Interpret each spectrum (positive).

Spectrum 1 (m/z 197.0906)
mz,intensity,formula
54.035,4,C3H4N+
55.019,5,C3H3O+
56.049,12,C3H6N+
58.065,21,C3H8N+
67.933,8,
68.050,100,C4H6N+
69.051,20,
81.048,12,
84.042,11,
86.060,65,C4H8NO+
87.061,7,
99.063,8,
141.066,8,C6H9N2O2+ (loss of C3H4O)
146.057,6,
151.093,8,
Result: Ion C9H13N2O3+, likely [M+H]+ of C9H12N2O3; structure open. It comes off at 0.8 min.
Candidates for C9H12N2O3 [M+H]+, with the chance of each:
- 4% C=CCN1C(=O)N2CCCC2(O)C1=O
- 3% C=CCN1C(=O)C2CC(O)CN2C1=O (in silico)
- 3% C=CC1NC(=O)C2CC(O)CN2C1=O (in silico)
- 3% O=C1C2CC(O)CN2C(=O)N1C1CC1 (in silico)
- 87% other

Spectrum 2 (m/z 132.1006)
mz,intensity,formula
51.021,13,C4H3+ (loss of C2H11NO2)
53.037,6,C4H5+ (loss of C2H9NO2)
56.941,5,
58.065,100,C3H8N+ (loss of C3H6O2)
59.072,32,
60.080,5,C3H10N+ (loss of C3H4O2)
64.015,7,
65.967,5,
77.036,14,
89.037,10,
Result: Composition C6H14NO2+; not identified further. A better scan would help confirm this. It comes off at 0.8 min.

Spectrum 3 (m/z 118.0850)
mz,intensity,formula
58.065,71,C3H8N+ (loss of C2H4O2)
59.072,100,
62.980,4,
67.028,6,
77.039,18,
91.054,7,
93.068,5,
94.042,16,
103.054,22,
118.087,50,C5H12NO2+ (precursor)
Result: Ion formula probably C5H12NO2+. It comes off at 0.8 min.

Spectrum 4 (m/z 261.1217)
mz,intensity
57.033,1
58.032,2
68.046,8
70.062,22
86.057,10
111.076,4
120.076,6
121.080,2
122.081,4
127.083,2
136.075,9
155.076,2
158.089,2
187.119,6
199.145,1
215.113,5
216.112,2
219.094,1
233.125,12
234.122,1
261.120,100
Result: Composition C14H17N2O3+; not identified further. A better scan would help confirm this. It comes off at 1.0 min.

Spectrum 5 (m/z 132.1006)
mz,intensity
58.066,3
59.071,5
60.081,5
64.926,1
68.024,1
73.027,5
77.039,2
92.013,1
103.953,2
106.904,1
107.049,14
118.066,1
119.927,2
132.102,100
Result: Composition C6H14NO2+; not identified further. A better scan would help confirm this. It comes off at 0.8 min.

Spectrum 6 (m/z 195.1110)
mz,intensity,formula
57.068,6,
58.063,5,
69.070,4,C5H9+
70.065,100,C4H8N+
84.078,5,
86.096,13,C5H12N+
98.059,30,C5H8NO+ (loss of C5H7NO)
100.076,19,C5H10NO+ (loss of C5H5NO)
107.086,6,C8H11+ (loss of C2H4N2O2)
123.981,4,
134.030,5,
141.064,7,C6H9N2O2+ (loss of C4H6)
142.101,5,
154.075,11,
169.127,7,
170.130,4,
172.117,5,
180.104,8,
Result: Ion formula probably C10H15N2O2+. It comes off at 0.9 min.
Candidates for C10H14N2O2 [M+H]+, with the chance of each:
- 38% O=C1C2CCCN2C(=O)C2CCCN12
- 62% other

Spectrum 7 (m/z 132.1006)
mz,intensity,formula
58.065,100,C3H8N+ (loss of C3H6O2)
59.074,47,
60.080,39,C3H10N+ (loss of C3H4O2)
61.084,5,
73.027,22,C3H5O2+ (loss of C3H9N)
74.059,8,C3H8NO+ (loss of C3H6O)
78.032,6,
107.047,15,
115.002,5,
115.054,4,
132.101,98,C6H14NO2+ (precursor)
Result: Ion C6H14NO2+, likely [M+H]+ of C6H13NO2; structure open. It comes off at 0.8 min.
Candidates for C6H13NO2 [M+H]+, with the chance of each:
- 55% Beta-alanine betaine, C[N+](C)(C)CCC(=O)[O-]
- 45% other

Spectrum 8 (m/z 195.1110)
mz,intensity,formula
55.052,11,
68.050,6,C4H6N+
70.065,100,C4H8N+
71.067,8,
72.082,9,C4H10N+
80.004,6,
86.097,8,C5H12N+
98.060,11,C5H8NO+ (loss of C5H7NO)
124.108,4,
Result: [M+H]+ of C10H14N2O2; a weak lead is O=C1C2CCCN2C(=O)C2CCCN12 or something close to it. A better scan would help confirm this. It comes off at 0.9 min.
Candidates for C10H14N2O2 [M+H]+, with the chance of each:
- 62% O=C1C2CCCN2C(=O)C2CCCN12
- 38% other

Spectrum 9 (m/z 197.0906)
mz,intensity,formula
68.049,18,C4H6N+
70.956,3,
84.044,3,C4H6NO+
86.062,24,
86.099,2,
123.057,3,
141.066,55,C6H9N2O2+ (loss of C3H4O)
142.066,10,
151.086,4,C8H11N2O+ (loss of CH2O2)
151.119,2,
169.099,4,
170.100,3,
197.093,100,C9H13N2O3+ (precursor)
Result: Ion C9H13N2O3+, likely [M+H]+ of C9H12N2O3; structure open. A better scan would help confirm this. It comes off at 0.8 min.

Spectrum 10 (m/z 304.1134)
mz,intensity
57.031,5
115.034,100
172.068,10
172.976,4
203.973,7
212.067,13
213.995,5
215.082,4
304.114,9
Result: Ion formula probably C14H19NNaO5+. A better scan would help confirm this. Some main peaks are unassigned, so the spectrum may be mixed. It comes off at 1.0 min.

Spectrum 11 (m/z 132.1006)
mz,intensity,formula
55.017,7,C3H3O+ (loss of C3H11NO)
58.065,100,C3H8N+ (loss of C3H6O2)
59.069,8,
62.927,6,
65.013,9,
77.038,12,
106.063,5,
Result: Composition C6H14NO2+; not identified further. A better scan would help confirm this. It comes off at 0.8 min.

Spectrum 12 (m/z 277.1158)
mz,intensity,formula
86.060,5,C4H8NO+
107.050,13,C7H7O+
125.071,7,C6H9N2O+
136.074,30,C8H10NO+
138.018,6,C6H4NO3+
139.064,4,
147.045,8,
150.035,2,
162.114,11,
171.075,4,C7H11N2O3+
220.001,4,
221.111,2,
249.129,2,
249.998,2,
250.118,3,
251.010,3,
277.115,100,C14H17N2O4+ (precursor)
Result: Ion C14H17N2O4+, likely [M+H]+ of C14H16N2O4; structure open. A better scan would help confirm this. It comes off at 0.8 min.
Candidates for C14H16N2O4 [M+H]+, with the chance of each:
- 28% cyclo(3-Hydroxy-Pro-Tyr), O=C1NC(Cc2ccc(O)cc2)C(=O)N2CC(O)CC12
- 72% other

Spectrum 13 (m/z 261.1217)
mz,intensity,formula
57.020,5,
65.040,5,
68.050,10,C4H6N+
69.057,9,
70.064,83,C4H8N+
71.037,4,
71.065,5,
77.037,18,C6H5+
86.060,15,C4H8NO+
91.056,17,C7H7+
92.057,6,
96.043,12,C5H6NO+
98.049,8,
98.060,13,C5H8NO+
107.049,100,C7H7O+
108.051,7,
119.052,8,
120.081,6,C8H10N+
121.086,4,
136.074,7,C8H10NO+
137.072,6,C7H9N2O+
154.078,6,
Result: Ion C14H17N2O3+, likely [M+H]+ of C14H16N2O3; structure open. A better scan would help confirm this. It comes off at 0.9 min.
Candidates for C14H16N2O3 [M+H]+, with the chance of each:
- 23% cyclo(Phe-4-Hyp), O=C1C(Cc2ccccc2)N=C(O)C2CC(O)CN12
- 17% cyclo(-L-Phe-D-6-Hyp), O=C1C(Cc2ccccc2)N=C(O)C2(O)CCCN12
- 7% 3S-hydroxylcyclo(S-Pro-S-Phe), O=C1NC(Cc2ccccc2)C(=O)N2C(O)CCC12
- 7% O=C1NC(Cc2ccccc2)C(=O)N2CCC(O)C12
- 46% other

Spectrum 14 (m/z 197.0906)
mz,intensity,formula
55.016,12,C3H3O+
56.050,8,C3H6N+
58.027,8,
58.065,11,C3H8N+
68.049,86,C4H6N+
69.052,9,
84.044,14,C4H6NO+
86.060,100,C4H8NO+
87.062,13,
94.068,4,
97.047,6,
113.076,4,
123.053,7,
141.064,13,C6H9N2O2+ (loss of C3H4O)
Result: Ion C9H13N2O3+, likely [M+H]+ of C9H12N2O3; structure open. It comes off at 0.8 min.
Candidates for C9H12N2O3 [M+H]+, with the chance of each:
- 4% C=CCN1C(=O)N2CCCC2(O)C1=O
- 3% C=CCN1C(=O)C2CC(O)CN2C1=O (in silico)
- 3% C=CC1NC(=O)C2CC(O)CN2C1=O (in silico)
- 3% O=C1C2CC(O)CN2C(=O)N1C1CC1 (in silico)
- 87% other

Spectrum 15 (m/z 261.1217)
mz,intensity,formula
68.047,11,
69.048,7,
70.063,100,C4H8N+
71.067,7,
86.056,11,
91.051,9,C2H7N2O2+
98.058,10,
107.046,22,C2H7N2O3+
120.077,32,
121.079,7,
136.072,64,
137.073,9,
149.980,4,
154.072,9,
155.090,5,
187.116,11,
215.116,9,C13H15N2O+ (loss of CH2O2)
216.113,4,
233.122,7,
236.143,6,
244.121,5,
Result: [M+H]+ of C14H16N2O3; a weak lead is cyclo(tyrosyl-prolyl), O=C1NC(Cc2ccc(O)cc2)C(=O)N2CCCC12 or something close to it. Likely class: Carboxylic acids and derivatives. It comes off at 1.0 min.
Candidates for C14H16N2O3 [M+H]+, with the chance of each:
- 35% cyclo(tyrosyl-prolyl), O=C1NC(Cc2ccc(O)cc2)C(=O)N2CCCC12
- 6% O=C1NC(Cc2ccccc2O)C(=O)N2CCCC12 (in silico)
- 5% O=C1NC(Cc2cccc(O)c2)C(=O)N2CCCC12 (in silico)
- 54% other

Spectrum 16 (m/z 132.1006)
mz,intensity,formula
58.065,11,C3H8N+ (loss of C3H6O2)
59.071,1,
60.082,2,C3H10N+ (loss of C3H4O2)
61.011,1,
61.085,1,
73.028,1,C3H5O2+ (loss of C3H9N)
74.031,1,
78.994,1,
83.068,1,
86.095,1,C5H12N+ (loss of CH2O2)
91.054,2,
104.925,1,
105.038,2,
105.070,1,
106.064,3,
106.902,1,
107.050,5,
132.102,100,C6H14NO2+ (precursor)
Result: Ion C6H14NO2+, likely [M+H]+ of C6H13NO2; structure open. It comes off at 0.8 min.

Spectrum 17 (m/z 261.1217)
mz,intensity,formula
58.062,12,
68.046,42,
69.054,9,
70.063,70,C4H8N+
77.033,12,
79.054,15,C6H7+
80.054,8,
86.059,13,C4H8NO+
91.051,19,C2H7N2O2+
96.043,8,C5H6NO+
98.060,8,C5H8NO+
103.051,13,C3H7N2O2+
107.046,100,C2H7N2O3+
108.051,9,
110.060,8,C6H8NO+
114.053,8,
119.048,16,C8H7O+
120.076,31,
125.068,11,
136.074,16,
147.024,11,
154.072,8,
Result: [M+H]+ of C14H16N2O3; a weak lead is cyclo(tyrosyl-prolyl), O=C1NC(Cc2ccc(O)cc2)C(=O)N2CCCC12 or something close to it. A better scan would help confirm this. It comes off at 1.0 min.
Candidates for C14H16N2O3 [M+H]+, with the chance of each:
- 54% cyclo(tyrosyl-prolyl), O=C1NC(Cc2ccc(O)cc2)C(=O)N2CCCC12
- 46% other

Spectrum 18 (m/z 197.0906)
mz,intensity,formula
53.037,4,C4H5+
55.016,14,C3H3O+
55.053,5,C4H7+
56.012,15,C2H2NO+
56.049,21,C3H6N+
58.064,52,C3H8N+
68.049,100,C4H6N+
84.044,25,C4H6NO+
85.052,4,
86.022,6,
86.061,94,C4H8NO+
87.062,5,
91.060,5,
97.026,6,C5H5O2+
106.063,6,C7H8N+ (loss of C2H5NO3)
117.058,5,
141.065,20,C6H9N2O2+ (loss of C3H4O)
Result: Ion C9H13N2O3+, likely [M+H]+ of C9H12N2O3; structure open. It comes off at 0.8 min.
Candidates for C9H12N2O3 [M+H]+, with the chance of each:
- 4% C=CCN1C(=O)N2CCCC2(O)C1=O
- 3% C=CCN1C(=O)C2CC(O)CN2C1=O (in silico)
- 3% C=CC1NC(=O)C2CC(O)CN2C1=O (in silico)
- 3% O=C1C2CC(O)CN2C(=O)N1C1CC1 (in silico)
- 87% other

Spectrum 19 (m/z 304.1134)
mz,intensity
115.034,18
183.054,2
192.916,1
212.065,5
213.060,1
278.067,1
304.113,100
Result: Ion formula probably C14H19NNaO5+. A better scan would help confirm this. It comes off at 1.0 min.

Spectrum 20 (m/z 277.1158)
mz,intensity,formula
57.033,24,C3H5O+
68.052,20,
68.983,21,
69.055,28,
70.069,13,
72.936,17,
86.060,100,C4H8NO+
91.056,28,
104.106,26,
105.067,29,C3H9N2O2+
107.049,75,C7H7O+
109.054,11,
112.902,12,
119.050,38,C8H7O+
136.077,19,C8H10NO+
148.982,8,
149.115,15,
154.067,8,
163.981,22,
164.066,16,
173.106,9,C11H13N2+
178.089,9,
Result: Ion formula probably C14H17N2O4+. It comes off at 0.8 min.
Candidates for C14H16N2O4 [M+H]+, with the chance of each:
- 38% cyclo(3-Hydroxy-Pro-Tyr), O=C1NC(Cc2ccc(O)cc2)C(=O)N2CC(O)CC12
- 62% other

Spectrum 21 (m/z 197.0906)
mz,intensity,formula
53.036,17,
56.049,12,C3H6N+
57.072,2,
58.994,4,
68.053,8,
70.064,5,C4H8N+
72.074,7,
82.064,18,C5H8N+
84.045,17,C4H6NO+
86.060,29,C4H8NO+
86.096,5,
98.014,5,
98.095,3,C6H12N+ (loss of C3HNO3)
125.043,2,
127.019,3,
134.099,8,
135.101,6,
141.066,53,C6H9N2O2+ (loss of C3H4O)
142.071,5,
148.967,9,
169.094,11,
197.092,100,C9H13N2O3+ (precursor)
Result: Composition C9H13N2O3+; not identified further. A better scan would help confirm this. It comes off at 0.8 min.
Candidates, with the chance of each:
- 10% CC=C1NC(=O)C2CC(O)CN2C1=O as [M+H]+ (in silico)
- 5% O=C1NC(CCO)C(=O)N2CC(O)CC12 as [M+H-H2O]+
- 85% other

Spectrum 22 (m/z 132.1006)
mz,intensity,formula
51.025,10,
58.065,79,C3H8N+ (loss of C3H6O2)
59.072,58,
60.079,21,C3H10N+ (loss of C3H4O2)
73.028,17,C3H5O2+ (loss of C3H9N)
74.061,4,C3H8NO+ (loss of C3H6O)
77.037,8,
79.053,18,C6H7+ (loss of 2 H2O + NH3)
91.056,5,
107.047,26,
115.032,4,
116.073,6,
117.064,6,
119.033,10,
132.102,100,C6H14NO2+ (precursor)
Result: Ion C6H14NO2+, likely [M+H]+ of C6H13NO2; structure open. It comes off at 0.8 min.
Candidates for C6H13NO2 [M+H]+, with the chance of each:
- 55% Beta-alanine betaine, C[N+](C)(C)CCC(=O)[O-]
- 45% other

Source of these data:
Sample origin: Antarctic bacteria
Instrument: Agilent QTOF
Run details: medium: CGA; treatment: sodium nitroprusside (SNP)
Project: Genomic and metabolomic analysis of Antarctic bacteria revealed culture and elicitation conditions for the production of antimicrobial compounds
Keywords: Metabolome, Antarctic, Bacteria
